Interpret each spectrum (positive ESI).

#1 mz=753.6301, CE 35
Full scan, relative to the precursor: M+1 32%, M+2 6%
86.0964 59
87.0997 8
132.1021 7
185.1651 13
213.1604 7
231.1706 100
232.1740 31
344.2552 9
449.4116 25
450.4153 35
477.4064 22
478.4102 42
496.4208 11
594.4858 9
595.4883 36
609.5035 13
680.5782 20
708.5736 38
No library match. Formula: undetermined. Fragments with one fitting formula: 132.1021 C6H14NO2+, 86.0964 C5H12N+. Possible markers: 86.0964 (leucine or isoleucine immonium). Elutes at 5.2 min.

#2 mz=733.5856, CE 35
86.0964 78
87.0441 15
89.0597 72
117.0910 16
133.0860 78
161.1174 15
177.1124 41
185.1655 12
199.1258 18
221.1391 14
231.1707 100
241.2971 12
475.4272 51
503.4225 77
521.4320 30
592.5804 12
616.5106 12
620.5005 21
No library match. Formula: undetermined. Fragments with one fitting formula: 161.1174 C8H17O3+, 117.0910 C6H13O2+, 89.0597 C4H9O2+, 87.0441 C4H7O2+, 86.0964 C5H12N+. Possible markers: 89.0597 (polyethylene glycol unit), 86.0964 (leucine or isoleucine immonium). The spectrum may be mixed. Elutes at 5.2 min.

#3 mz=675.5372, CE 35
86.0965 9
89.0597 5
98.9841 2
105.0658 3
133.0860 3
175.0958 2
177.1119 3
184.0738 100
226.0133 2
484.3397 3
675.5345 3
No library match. Formula: undetermined. Fragments with one fitting formula: 89.0597 C4H9O2+, 86.0965 C5H12N+. Elutes at 5.2 min.

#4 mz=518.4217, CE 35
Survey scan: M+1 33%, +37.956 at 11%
81.0700 9 C6H9+
84.0445 38 C4H6NO+
87.0441 4 C4H7O2+
94.9434 4
95.0856 8 C7H11+
102.0552 14 C4H8NO2+
109.1015 6 C8H13+
119.0955 4
130.0501 38 C5H8NO3+
133.0863 4
134.9111 4
148.0607 100 C5H10NO4+
149.1327 5 C11H17+
209.0664 4
335.1845 4
371.3692 10
518.4191 8 precursor
Tentatively CC(C)CCCC(C)C1CCC2C3CCC4CC(NC(CCC(=O)O)C(=O)O)CCC4(C)C3CCC12C (C32H55NO4, [M+H]+). Likely class: Steroids and steroid derivatives. Confidence 0.62. Elutes at 5.2 min.
Structure candidates for C32H55NO4 [M+H]+, most likely first: CC(C)CCCC(C)C1CCC2C3CCC4CC(NC(CCC(=O)O)C(=O)O)CCC4(C)C3CCC12C, p=0.62; none of these, p=0.38

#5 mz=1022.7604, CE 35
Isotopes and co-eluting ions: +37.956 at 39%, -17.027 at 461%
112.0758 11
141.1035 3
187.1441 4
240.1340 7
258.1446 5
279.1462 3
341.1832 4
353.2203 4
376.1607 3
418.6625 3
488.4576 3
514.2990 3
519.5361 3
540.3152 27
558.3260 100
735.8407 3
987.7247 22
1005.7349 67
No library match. Formula: undetermined. Neutral losses: NH3 to 1005.7349. Fragments with one fitting formula: 112.0758 C6H10NO+. Elutes at 5.2 min.

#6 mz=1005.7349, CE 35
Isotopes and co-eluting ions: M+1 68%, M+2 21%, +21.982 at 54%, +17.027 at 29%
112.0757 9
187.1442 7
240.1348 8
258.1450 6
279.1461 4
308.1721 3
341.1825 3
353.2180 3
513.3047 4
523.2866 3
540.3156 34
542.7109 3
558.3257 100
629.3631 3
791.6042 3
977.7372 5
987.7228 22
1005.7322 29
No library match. Formula: undetermined. Neutral losses: H2O to 987.7228. Fragments with one fitting formula: 112.0757 C6H10NO+. Elutes at 5.2 min.

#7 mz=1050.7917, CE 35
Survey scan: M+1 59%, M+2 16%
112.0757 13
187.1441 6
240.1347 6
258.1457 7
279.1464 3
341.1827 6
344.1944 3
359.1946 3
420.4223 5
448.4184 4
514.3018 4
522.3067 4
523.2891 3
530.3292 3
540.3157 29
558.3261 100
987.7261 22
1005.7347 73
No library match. Formula: undetermined. Neutral losses: C2H7N to 1005.7347. Fragments with one fitting formula: 112.0757 C6H10NO+. Elutes at 5.2 min.

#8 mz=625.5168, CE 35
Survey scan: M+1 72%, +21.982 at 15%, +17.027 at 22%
89.0598 13
94.9024 6
95.0856 6 C7H11+
102.0550 100 C4H8NO2+
107.0858 6 C8H11+
133.0862 11
151.8894 6
375.3647 8
392.3913 7
476.4103 15 C30H54NO3+
494.4206 8 C30H56NO4+
547.4465 7 C33H59N2O4+ (loss of C3H10O2)
569.2972 6
607.5059 9 C36H67N2O5+ (loss of H2O)
Best ion formula, uncertain: C36H69N2O6+. Confidence 0.73. Elutes at 5.2 min.

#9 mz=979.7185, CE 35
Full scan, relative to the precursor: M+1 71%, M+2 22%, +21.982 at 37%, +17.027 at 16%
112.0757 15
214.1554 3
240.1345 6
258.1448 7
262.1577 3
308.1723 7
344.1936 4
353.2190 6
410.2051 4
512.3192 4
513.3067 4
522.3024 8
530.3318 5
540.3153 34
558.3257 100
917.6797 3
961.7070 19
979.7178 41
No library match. Formula: undetermined. Neutral losses: H2O to 961.7070. Fragments with one fitting formula: 112.0757 C6H10NO+. Elutes at 5.3 min.

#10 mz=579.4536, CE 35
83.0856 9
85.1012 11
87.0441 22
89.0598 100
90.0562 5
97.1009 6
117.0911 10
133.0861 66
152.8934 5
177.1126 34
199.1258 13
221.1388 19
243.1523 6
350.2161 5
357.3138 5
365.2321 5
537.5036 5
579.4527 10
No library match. Formula: undetermined. Fragments with one fitting formula: 117.0911 C6H13O2+, 97.1009 C7H13+, 89.0598 C4H9O2+, 87.0441 C4H7O2+, 85.1012 C6H13+, 83.0856 C6H11+. Possible markers: 89.0598 (polyethylene glycol unit). The spectrum may be mixed. Elutes at 5.3 min.

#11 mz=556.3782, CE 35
85.1012 9 C6H13+
87.0441 8 C4H7O2+
89.0598 100
133.0861 76
177.1124 24
221.1392 8
226.0486 3
239.1497 4
265.1664 3
283.1759 9
301.2734 4 C18H37O3+
326.0146 3
327.2028 5
353.2158 3
371.2292 78
529.0427 3
539.4164 22
556.3777 99 precursor
Tentatively CC(C)CCCC(C)C1CCC2C3CCC4CC(=O)C(C5(O)C(=O)Nc6ccccc65)CC4(C)C3CCC12C or a related isomer (C35H51NO3, [M+Na]+). This ion alone may not settle the call. Confidence 0.50. The spectrum may be mixed. Elutes at 5.3 min.

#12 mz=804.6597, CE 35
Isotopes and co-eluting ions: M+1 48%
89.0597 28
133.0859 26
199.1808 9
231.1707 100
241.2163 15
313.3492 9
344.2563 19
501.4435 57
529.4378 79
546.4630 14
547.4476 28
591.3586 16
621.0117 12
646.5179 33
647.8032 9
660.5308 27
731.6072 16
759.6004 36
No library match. Formula: undetermined. Neutral losses: C2H7N to 759.6004. Fragments with one fitting formula: 89.0597 C4H9O2+. Possible markers: 89.0597 (polyethylene glycol unit). Elutes at 5.3 min.

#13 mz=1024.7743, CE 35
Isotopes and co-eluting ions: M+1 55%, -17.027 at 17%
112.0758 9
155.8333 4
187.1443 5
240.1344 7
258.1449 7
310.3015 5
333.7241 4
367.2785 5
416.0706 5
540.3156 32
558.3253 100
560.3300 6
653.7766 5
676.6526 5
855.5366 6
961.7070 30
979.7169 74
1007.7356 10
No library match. Formula: undetermined. Neutral losses: C2H7N to 979.7169. Fragments with one fitting formula: 112.0758 C6H10NO+. Elutes at 5.3 min.

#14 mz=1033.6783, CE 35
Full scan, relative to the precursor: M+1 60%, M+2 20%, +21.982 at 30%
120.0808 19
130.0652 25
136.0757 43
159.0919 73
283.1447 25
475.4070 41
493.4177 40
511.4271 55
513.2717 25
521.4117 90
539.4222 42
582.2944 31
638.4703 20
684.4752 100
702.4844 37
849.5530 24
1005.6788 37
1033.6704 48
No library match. Formula: undetermined. Fragments with one fitting formula: 159.0919 C10H11N2+, 136.0757 C8H10NO+, 130.0652 C9H8N+, 120.0808 C8H10N+. Possible markers: 159.0919 (tryptophan immonium), 136.0757 (tyrosine immonium), 130.0652 (indole methylene). Elutes at 5.3 min.

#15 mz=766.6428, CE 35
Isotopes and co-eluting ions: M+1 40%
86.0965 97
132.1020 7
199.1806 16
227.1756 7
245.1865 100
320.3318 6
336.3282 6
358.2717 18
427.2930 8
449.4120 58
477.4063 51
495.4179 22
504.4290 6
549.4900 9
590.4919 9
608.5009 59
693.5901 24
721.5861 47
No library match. Formula: undetermined. Fragments with one fitting formula: 132.1020 C6H14NO2+, 86.0965 C5H12N+. Possible markers: 86.0965 (leucine or isoleucine immonium). Elutes at 5.3 min.

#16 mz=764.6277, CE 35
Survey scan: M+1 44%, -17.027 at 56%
86.0965 82 C5H12N+
132.1021 7 C6H14NO2+
199.1809 19 C11H23N2O+
200.1648 6 C11H22NO2+
227.1760 14 C12H23N2O2+
245.1865 100 C12H25N2O3+
358.2715 13
362.3431 6 C24H44NO+
427.2928 7 C21H39N4O5+
475.4274 53 C30H55N2O2+
503.4225 54 C31H55N2O3+
520.4489 8 C31H58N3O3+
521.4327 19 C31H57N2O4+
588.5114 7 C36H66N3O3+
616.5066 10 C37H66N3O4+
634.5168 48 C37H68N3O5+
719.6057 19 C42H79N4O5+ (loss of CH3NO)
747.6007 21 C43H79N4O6+ (loss of NH3)
Best ion formula, uncertain: C43H82N5O6+. Confidence 0.52. Elutes at 5.4 min.

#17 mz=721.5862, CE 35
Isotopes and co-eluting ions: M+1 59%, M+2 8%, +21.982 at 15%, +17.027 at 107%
86.0971 100 C5H12N+
132.1026 4 C6H14NO2+
154.1604 4
199.1825 10
200.1661 5
227.1773 7
245.1884 38 C15H23N3+•
320.3336 5
336.3288 4
364.3242 5
449.4152 29
477.4103 36
495.4200 7
549.4935 15
562.4982 3
580.5071 4
608.5059 11 C40H66NO3+
693.5970 9
Likely formula C41H76N4O6 ([M+H]+, ion C41H77N4O6+). Confidence 0.74. Elutes at 5.4 min.
Structure candidates for C41H76N4O6 [M+H]+, most likely first: CC(C)CCCCCCCCCCCC1CC(=O)NC(CC(C)C)C(=O)NC(CC(C)C)C(=O)NC(CC(C)C)C(=O)NC(CC(C)C)C(=O)O1 (in silico), p=0.09; CCCCCCCCCCCCCCC1CC(=O)NC(CC(C)C)C(=O)NC(CC(C)C)C(=O)NC(CC(C)C)C(=O)NC(CC(C)C)C(=O)O1 (in silico), p=0.06; none of these, p=0.85

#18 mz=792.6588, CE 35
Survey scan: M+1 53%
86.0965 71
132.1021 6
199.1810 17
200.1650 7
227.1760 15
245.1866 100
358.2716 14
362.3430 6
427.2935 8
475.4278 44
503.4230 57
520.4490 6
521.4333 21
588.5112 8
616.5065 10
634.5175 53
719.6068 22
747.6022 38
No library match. Formula: undetermined. Fragments with one fitting formula: 132.1021 C6H14NO2+, 86.0965 C5H12N+. Possible markers: 86.0965 (leucine or isoleucine immonium). Elutes at 5.4 min.

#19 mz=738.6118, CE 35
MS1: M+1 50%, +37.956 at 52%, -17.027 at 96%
86.0965 86 C5H12N+
132.1021 8 C6H14NO2+
199.1808 20 C11H23N2O+
227.1760 12 C12H23N2O2+
245.1865 100 C12H25N2O3+
336.3268 7 C22H42NO+
358.2707 11 C18H36N3O4+
364.3225 8 C23H42NO2+
427.2921 8 C21H39N4O5+
449.4115 47 C28H53N2O2+
477.4062 52 C29H53N2O3+
494.4331 8 C29H56N3O3+
495.4165 19 C29H55N2O4+
549.4885 66 C35H65O4+
590.4905 8 C35H64N3O4+
608.5005 53 C35H66N3O5+
693.5894 17 C40H77N4O5+ (loss of CH3NO)
721.5839 26 C41H77N4O6+ (loss of NH3)
Best ion formula, uncertain: C41H80N5O6+. Confidence 0.52. Elutes at 5.4 min.

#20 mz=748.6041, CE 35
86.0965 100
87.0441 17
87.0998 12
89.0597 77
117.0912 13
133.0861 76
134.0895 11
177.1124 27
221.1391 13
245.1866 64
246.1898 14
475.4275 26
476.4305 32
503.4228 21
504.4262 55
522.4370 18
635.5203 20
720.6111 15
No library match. Formula: undetermined. Fragments with one fitting formula: 117.0912 C6H13O2+, 89.0597 C4H9O2+, 87.0441 C4H7O2+, 86.0965 C5H12N+. Possible markers: 89.0597 (polyethylene glycol unit), 86.0965 (leucine or isoleucine immonium). The spectrum may be mixed. Elutes at 5.4 min.

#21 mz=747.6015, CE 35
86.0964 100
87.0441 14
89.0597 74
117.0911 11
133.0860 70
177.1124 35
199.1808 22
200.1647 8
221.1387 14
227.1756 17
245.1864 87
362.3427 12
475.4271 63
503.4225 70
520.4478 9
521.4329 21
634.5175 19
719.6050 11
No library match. Formula: undetermined. Fragments with one fitting formula: 117.0911 C6H13O2+, 89.0597 C4H9O2+, 87.0441 C4H7O2+, 86.0964 C5H12N+. Possible markers: 89.0597 (polyethylene glycol unit), 86.0964 (leucine or isoleucine immonium). The spectrum may be mixed. Elutes at 5.4 min.

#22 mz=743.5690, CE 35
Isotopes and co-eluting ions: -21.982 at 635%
89.1018 1
95.8797 2
102.1396 2
103.8736 3
105.1411 2
195.0028 7
204.8729 3
296.2655 3
319.9664 4
416.1291 3
465.4813 3
517.4001 7 C31H53N2O4+
630.4828 21
713.5560 5 C40H74N4NaO5+ (loss of CH2O)
743.5673 100 precursor
Best ion formula, uncertain: C41H76N4NaO6+. This ion alone may not settle the call. Confidence 0.71. Elutes at 5.4 min.

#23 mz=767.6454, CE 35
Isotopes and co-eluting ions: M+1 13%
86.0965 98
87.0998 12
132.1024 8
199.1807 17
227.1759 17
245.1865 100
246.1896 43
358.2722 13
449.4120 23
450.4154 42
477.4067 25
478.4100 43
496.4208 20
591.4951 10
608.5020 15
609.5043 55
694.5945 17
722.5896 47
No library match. Formula: undetermined. Fragments with one fitting formula: 132.1024 C6H14NO2+, 86.0965 C5H12N+. Possible markers: 86.0965 (leucine or isoleucine immonium). Elutes at 5.4 min.

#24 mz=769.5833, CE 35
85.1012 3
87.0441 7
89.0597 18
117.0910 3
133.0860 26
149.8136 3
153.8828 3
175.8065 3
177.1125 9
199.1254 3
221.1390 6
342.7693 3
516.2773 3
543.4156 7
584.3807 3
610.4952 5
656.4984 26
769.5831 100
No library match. Formula: undetermined. Fragments with one fitting formula: 117.0910 C6H13O2+, 89.0597 C4H9O2+, 87.0441 C4H7O2+, 85.1012 C6H13+. Possible markers: 89.0597 (polyethylene glycol unit). The spectrum may be mixed. Elutes at 5.4 min.

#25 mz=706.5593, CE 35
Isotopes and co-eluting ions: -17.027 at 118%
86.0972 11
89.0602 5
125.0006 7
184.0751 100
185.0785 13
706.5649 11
A weak lead: SM 33:1;O3, C38H77N2O7P, [M+H]+. The selected precursor is its M+1 isotope peak. Confidence 0.68. Elutes at 5.4 min.

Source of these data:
Source: Homo sapiens
MS platform: Obitrap ID-X Tribrid
Clinical group: deceased body donor
Material: tibial bone
Decomposition stage: Skeletonised
Method: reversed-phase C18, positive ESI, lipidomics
Time: 219 days post-mortem
Project: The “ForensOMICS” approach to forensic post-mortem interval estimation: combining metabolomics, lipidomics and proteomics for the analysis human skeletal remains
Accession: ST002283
